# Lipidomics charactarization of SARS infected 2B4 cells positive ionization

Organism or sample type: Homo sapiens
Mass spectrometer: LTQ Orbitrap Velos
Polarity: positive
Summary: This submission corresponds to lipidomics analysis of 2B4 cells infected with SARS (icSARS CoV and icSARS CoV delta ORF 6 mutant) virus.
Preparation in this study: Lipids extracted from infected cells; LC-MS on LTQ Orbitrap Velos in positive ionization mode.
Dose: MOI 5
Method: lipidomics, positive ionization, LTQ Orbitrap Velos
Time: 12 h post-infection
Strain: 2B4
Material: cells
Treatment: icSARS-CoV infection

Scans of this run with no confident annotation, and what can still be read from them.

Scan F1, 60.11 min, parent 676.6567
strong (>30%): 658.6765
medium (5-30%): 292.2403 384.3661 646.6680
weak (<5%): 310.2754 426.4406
Tentative composition C44H86NO3+. Much of the strong signal is not assigned to this ion.

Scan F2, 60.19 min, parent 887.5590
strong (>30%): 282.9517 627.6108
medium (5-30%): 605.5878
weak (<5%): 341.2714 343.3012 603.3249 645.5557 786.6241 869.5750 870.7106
Tentative composition C47H84O13P+. This scan alone may not settle the call.

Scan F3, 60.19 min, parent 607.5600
strong (>30%): 95.0851 [C7H11+] 97.1007 [C7H13+] 109.1006 [C8H13+] 123.1162 [C9H15+] 607.5623 [C39H75O4+ precursor]
medium (5-30%): 111.1163 [C8H15+] 125.1319 [C9H17+] 137.1317 [C10H17+] 151.1473 [C11H19+] 249.2564 [C18H33+] 267.2671 [C18H35O+] 268.2985 439.2009 495.2630 551.3265
weak (<5%): 93.0696 96.0885 98.1041 99.1165 110.1039 121.1007 124.1196 135.1162 165.1630 [C12H21+] 179.1786 193.1945 340.3560 496.2662
Ion formula C39H75O4+; adduct and structure open. Class: Glycerolipids. Estimated probability 1.00.

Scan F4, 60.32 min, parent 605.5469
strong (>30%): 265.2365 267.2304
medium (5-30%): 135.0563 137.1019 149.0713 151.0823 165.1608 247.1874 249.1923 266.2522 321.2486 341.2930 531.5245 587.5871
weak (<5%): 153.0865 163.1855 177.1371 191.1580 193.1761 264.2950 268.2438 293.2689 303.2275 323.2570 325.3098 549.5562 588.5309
Ion formula C39H73O4+; adduct and structure open. This scan alone may not settle the call.

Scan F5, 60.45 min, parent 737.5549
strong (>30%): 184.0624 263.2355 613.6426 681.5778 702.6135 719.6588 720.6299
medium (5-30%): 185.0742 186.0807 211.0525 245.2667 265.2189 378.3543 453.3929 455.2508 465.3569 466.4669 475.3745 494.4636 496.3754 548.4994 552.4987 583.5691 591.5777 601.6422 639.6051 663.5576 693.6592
Tentative composition C42H78N2O6P+. This scan alone may not settle the call.

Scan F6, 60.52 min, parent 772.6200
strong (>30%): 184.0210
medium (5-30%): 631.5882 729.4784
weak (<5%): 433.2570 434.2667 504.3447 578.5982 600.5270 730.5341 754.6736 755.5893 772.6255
Tentative composition C44H87NO7P+. This scan alone may not settle the call. Much of the strong signal is not assigned to this ion.

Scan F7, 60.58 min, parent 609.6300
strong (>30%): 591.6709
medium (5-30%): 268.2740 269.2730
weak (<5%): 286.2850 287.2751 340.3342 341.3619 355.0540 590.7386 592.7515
Likely inorganic or metal-containing ion. This scan alone may not settle the call. Estimated probability 0.78.

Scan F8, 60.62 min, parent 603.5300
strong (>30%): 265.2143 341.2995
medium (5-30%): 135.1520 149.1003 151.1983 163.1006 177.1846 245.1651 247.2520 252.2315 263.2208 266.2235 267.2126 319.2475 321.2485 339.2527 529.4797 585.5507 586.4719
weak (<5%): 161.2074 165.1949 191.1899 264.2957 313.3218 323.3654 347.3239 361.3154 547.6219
Tentative composition C39H71O4+.

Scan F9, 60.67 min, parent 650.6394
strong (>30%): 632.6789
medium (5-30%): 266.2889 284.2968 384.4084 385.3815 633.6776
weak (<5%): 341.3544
Tentative composition C42H84NO3+. This scan alone may not settle the call.

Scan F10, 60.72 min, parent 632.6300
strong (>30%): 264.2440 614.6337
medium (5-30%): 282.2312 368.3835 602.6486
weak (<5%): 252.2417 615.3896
Ion formula C42H82NO2+; adduct and structure open. This scan alone may not settle the call. Much of the strong signal is not assigned to this ion.

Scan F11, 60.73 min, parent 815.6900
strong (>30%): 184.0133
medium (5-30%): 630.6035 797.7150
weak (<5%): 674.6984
Tentative composition C47H96N2O6P+.

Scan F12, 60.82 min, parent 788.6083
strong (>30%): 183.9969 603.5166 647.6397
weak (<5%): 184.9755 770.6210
Tentative composition C44H87NO8P+. This scan alone may not settle the call. Much of the strong signal is not assigned to this ion.

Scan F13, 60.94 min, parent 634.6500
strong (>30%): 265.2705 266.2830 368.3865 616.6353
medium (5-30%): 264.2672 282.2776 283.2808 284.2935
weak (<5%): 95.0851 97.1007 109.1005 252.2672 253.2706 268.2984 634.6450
Likely inorganic or metal-containing ion. This scan alone may not settle the call. Estimated probability 0.58.

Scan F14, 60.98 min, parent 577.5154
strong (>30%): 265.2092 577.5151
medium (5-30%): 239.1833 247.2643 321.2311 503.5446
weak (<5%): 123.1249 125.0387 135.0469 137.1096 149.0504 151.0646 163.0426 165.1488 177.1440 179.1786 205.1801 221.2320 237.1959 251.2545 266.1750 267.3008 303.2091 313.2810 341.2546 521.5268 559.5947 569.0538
Ion formula C37H69O4+; adduct and structure open. This scan alone may not settle the call.

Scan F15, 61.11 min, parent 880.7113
strong (>30%): 184.0121 739.7090
medium (5-30%): 621.5298 821.6839
weak (<5%): 453.4692 579.5884 793.6077 [C47H86O7P+ (C5H13N lost)] 820.8322 862.6029
Tentative composition C52H99NO7P+. Estimated probability 0.51.
